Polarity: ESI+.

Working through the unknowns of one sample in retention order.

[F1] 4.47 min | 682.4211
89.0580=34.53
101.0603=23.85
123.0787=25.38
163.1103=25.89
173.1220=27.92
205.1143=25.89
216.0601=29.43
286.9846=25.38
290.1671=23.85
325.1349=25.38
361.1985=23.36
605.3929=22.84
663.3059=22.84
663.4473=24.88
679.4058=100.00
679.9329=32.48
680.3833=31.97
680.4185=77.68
Ion formula probably C29H64NO16+. The call may need more than this one scan.

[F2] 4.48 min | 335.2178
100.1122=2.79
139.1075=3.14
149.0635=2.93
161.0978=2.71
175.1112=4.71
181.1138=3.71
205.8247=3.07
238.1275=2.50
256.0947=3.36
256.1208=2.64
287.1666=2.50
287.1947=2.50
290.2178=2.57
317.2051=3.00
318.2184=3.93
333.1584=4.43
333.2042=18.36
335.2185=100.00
Ion formula probably C18H32NaO4+. This scan alone may not settle the call.

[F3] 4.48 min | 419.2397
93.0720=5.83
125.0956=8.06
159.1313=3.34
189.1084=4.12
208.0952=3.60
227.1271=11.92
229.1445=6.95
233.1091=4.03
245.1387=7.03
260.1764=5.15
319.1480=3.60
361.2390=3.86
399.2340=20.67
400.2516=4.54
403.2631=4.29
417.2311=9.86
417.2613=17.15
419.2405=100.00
Losses from the precursor: HF to 399.2340. No confident formula. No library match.

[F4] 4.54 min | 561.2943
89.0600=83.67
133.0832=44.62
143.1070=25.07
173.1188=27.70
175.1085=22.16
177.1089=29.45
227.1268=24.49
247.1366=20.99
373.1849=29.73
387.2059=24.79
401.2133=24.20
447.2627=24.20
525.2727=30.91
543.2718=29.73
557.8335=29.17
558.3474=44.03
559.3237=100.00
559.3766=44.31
Losses from the precursor: 2 H2O to 525.2727. Low-mass fragments fit 143.1070 C8H15O2+, 89.0600 C4H9O2+. Commonly read as 89.0600 (polyethylene glycol unit), though other structures fit. No confident formula. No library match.

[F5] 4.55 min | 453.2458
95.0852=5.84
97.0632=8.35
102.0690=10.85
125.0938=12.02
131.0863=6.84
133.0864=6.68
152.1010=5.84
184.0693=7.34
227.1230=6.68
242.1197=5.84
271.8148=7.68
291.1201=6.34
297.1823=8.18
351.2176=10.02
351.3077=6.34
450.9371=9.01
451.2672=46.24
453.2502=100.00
Low-mass fragments fit 133.0864 C6H13O3+, 95.0852 C7H11+. No confident formula. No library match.

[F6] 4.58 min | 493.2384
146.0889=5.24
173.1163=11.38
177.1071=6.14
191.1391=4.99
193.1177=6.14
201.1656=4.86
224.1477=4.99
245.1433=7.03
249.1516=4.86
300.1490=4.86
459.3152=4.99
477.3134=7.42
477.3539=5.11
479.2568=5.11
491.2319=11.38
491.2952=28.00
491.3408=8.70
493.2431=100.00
Ion formula probably C24H38NaO9+. This ion alone may not settle the call.

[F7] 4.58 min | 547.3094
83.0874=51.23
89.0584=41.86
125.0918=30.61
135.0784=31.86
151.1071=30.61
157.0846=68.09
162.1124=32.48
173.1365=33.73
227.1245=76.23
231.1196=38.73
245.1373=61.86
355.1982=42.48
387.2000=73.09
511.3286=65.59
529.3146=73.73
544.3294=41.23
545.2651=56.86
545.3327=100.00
Low-mass fragments fit 162.1124 C7H16NO3+, 151.1071 C5H15N2O3+. No confident formula. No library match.

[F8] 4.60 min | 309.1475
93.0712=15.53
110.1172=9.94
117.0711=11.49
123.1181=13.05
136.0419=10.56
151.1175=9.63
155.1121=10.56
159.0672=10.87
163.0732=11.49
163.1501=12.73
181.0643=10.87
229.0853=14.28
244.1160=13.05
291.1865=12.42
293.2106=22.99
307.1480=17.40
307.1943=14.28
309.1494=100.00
Ion formula C20H21O3+; adduct and structure open. This scan alone may not settle the call.
